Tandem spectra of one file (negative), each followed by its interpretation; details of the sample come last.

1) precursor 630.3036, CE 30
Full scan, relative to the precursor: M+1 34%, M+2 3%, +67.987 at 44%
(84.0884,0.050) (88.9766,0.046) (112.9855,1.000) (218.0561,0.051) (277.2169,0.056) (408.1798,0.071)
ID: Ion formula probably C28H50NNaO11P-. Another ion of the same compound would help confirm this. (p = 0.83). Retention 2.0 min.
Peaks: 408.1798 = C17H31NO8P-; 277.2169 = C18H29O2-; 218.0561 = C6H14NNaO4P-; 112.9855 = C2H2NaO4-

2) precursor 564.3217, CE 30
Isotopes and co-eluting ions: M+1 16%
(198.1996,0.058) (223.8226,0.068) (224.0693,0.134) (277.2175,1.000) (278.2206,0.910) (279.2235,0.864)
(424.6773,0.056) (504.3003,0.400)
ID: Ion formula probably C27H49NO9P-. The selected precursor is its M+2 isotope peak. Retention 2.0 min.

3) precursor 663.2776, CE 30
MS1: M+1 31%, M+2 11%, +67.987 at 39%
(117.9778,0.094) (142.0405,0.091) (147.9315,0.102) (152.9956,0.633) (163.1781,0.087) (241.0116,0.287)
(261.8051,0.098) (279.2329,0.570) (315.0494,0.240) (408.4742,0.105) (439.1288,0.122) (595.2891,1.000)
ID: A weak lead: LPI 18:2, C27H49O12P, [M-H+HCOONa]-. Another ion of the same compound would help confirm this. (p = 0.62). Retention 2.0 min.
Peaks: 279.2329 = C18H31O2-

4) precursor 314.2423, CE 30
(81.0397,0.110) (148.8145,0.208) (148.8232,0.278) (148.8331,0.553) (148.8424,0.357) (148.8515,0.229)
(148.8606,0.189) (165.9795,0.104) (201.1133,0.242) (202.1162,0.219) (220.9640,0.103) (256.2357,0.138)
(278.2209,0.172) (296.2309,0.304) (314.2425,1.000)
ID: Composition C18H33O4-; not identified further. The selected precursor is its M+1 isotope peak. Retention 2.0 min.

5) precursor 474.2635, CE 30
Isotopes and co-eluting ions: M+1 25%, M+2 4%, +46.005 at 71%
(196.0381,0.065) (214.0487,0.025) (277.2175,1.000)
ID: A weak lead: LPE 18:3, C23H42NO7P, [M-H]-. (p = 0.51). Retention 2.0 min.
Peaks: 277.2175 = C18H29O2-; 196.0381 = C5H11NO5P-

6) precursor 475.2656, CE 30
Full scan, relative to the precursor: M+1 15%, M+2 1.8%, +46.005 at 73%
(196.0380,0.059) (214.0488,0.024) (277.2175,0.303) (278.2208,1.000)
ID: Composition C23H41NO7P-; not identified further. The selected precursor is its M+1 isotope peak. Retention 2.0 min.

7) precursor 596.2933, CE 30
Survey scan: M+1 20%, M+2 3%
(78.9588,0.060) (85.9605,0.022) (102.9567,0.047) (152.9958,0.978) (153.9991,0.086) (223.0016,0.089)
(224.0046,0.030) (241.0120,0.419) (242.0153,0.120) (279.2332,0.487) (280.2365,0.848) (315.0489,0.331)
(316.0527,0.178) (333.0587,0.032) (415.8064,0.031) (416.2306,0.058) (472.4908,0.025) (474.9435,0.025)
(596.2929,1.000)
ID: Composition C27H48O12P-; not identified further. The selected precursor is its M+1 isotope peak. (p = 0.98). Retention 2.0 min.

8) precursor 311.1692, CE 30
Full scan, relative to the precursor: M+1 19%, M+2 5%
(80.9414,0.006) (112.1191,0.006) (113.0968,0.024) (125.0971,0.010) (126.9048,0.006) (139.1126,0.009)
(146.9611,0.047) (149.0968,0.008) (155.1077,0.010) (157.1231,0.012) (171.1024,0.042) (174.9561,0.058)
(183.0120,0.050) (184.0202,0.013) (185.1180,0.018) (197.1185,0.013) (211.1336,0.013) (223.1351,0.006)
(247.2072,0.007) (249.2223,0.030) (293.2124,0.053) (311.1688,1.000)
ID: Likely formula C17H28O3S ([M-H]-, ion C17H27O3S-). (p = 0.93). Retention 2.0 min.
Peaks: 311.1688 = C17H27O3S- (precursor); 247.2072 = C17H27O- loss of O2S; 223.1351 = C13H19O3- loss of C4H8S; 211.1336 = C12H19O3-; 197.1185 = C11H17O3-; 185.1180 = C10H17O3-; 184.0202 = C8H8O3S-•; 183.0120 = C8H7O3S-; 171.1024 = C9H15O3-; 157.1231 = C9H17O2-; 155.1077 = C9H15O2-; 149.0968 = C10H13O-; 139.1126 = C9H15O-; 125.0971 = C8H13O-; 113.0968 = C7H13O-

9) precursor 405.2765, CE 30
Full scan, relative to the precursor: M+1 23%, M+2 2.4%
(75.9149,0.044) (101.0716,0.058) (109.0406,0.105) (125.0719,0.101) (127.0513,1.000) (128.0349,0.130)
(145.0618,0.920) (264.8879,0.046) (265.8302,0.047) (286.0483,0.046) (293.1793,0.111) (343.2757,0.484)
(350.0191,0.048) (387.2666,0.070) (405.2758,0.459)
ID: Probably FA 18:3 amide of glutamine, C23H38N2O4, as [M-H]-. (p = 0.72). Retention 2.0 min.
Peaks: 405.2758 = C23H37N2O4- (precursor); 387.2666 = C23H35N2O3- loss of H2O; 343.2757 = C22H35N2O- loss of CH2O3; 293.1793 = C20H23NO-•; 145.0618 = C5H9N2O3-; 128.0349 = C5H6NO3-; 127.0513 = C5H7N2O2-; 125.0719 = C6H9N2O-; 109.0406 = C5H5N2O-; 101.0716 = C4H9N2O-

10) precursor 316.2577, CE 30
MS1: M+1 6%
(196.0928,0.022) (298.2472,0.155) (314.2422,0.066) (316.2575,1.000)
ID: Composition C18H35O4-; not identified further. The selected precursor is its M+1 isotope peak. Retention 2.0 min.

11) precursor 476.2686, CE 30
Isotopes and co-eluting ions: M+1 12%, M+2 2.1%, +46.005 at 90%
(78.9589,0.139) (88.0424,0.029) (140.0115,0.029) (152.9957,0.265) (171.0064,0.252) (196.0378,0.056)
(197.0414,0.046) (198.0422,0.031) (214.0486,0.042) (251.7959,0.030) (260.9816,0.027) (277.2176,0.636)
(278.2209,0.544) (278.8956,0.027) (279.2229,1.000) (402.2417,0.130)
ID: Composition C23H41NO7P-; not identified further. The selected precursor is its M+2 isotope peak. Retention 2.0 min.

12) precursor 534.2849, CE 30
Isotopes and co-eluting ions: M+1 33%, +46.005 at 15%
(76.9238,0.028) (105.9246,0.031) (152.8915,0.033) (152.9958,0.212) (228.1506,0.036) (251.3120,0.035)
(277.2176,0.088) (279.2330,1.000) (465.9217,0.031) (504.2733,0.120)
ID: Ion formula probably C23H46NNaO9P-. Another ion of the same compound would help confirm this. (p = 0.79). Retention 2.0 min.
Peaks: 504.2733 = C22H44NNaO8P- loss of CH2O; 279.2330 = C18H31O2-; 277.2176 = C18H29O2-

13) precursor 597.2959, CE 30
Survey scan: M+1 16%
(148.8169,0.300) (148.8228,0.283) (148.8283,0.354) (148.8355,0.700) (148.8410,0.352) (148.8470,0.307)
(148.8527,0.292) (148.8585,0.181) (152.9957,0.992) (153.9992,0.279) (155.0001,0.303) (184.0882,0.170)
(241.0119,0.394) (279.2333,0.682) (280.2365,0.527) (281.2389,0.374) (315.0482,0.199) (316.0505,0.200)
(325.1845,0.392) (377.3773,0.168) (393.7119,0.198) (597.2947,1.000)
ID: Ion formula probably C27H48O12P-. The selected precursor is its M+2 isotope peak. Retention 2.0 min.

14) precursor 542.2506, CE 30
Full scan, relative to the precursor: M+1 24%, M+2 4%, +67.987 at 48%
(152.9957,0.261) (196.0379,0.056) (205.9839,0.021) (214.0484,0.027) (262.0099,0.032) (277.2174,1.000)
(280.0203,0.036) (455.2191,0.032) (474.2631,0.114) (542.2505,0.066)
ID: A weak lead: LPE 18:3, C23H42NO7P, [M-H+HCOONa]-. Another ion of the same compound would help confirm this. (p = 0.70). Retention 2.0 min.
Peaks: 542.2505 = C24H42NNaO9P- (precursor); 474.2631 = C23H41NO7P- loss of CHNaO2; 277.2174 = C18H29O2-

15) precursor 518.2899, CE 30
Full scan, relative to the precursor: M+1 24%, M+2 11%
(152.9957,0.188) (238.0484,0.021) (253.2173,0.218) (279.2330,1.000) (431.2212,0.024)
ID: Probably PE 20:2, C25H46NO8P, as [M-H]-. (p = 0.80). Retention 2.0 min.
Peaks: 279.2330 = C18H31O2-; 253.2173 = C16H29O2-; 152.9957 = C3H6O5P-

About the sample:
Organism or sample type: Helicoverpa armigera
Acquired on: Thermo Fusion Tribrid Orbitrap
Preparation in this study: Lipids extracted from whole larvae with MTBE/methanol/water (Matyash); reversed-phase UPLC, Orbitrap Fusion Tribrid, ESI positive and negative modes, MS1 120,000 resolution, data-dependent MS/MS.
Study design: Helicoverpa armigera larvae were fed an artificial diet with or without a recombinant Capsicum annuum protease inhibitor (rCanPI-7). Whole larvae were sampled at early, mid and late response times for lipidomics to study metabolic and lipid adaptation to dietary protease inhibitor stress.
Time: mid response (12-24 h)
Treatment: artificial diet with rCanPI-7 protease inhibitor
Medium: artificial diet
Material: whole larvae
Method: negative mode
Data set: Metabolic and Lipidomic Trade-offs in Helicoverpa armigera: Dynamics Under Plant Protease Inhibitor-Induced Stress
